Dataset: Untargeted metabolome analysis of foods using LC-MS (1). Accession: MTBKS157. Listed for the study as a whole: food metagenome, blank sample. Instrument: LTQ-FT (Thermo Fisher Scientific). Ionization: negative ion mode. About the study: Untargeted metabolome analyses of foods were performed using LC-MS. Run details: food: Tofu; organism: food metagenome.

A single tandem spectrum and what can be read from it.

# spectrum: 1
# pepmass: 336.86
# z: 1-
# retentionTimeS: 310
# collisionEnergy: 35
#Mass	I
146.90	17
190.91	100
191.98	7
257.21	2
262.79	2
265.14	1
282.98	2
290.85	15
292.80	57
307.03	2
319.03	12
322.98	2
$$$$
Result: Likely inorganic or metal-containing ion. This scan alone may not settle the call. (p = 0.78)
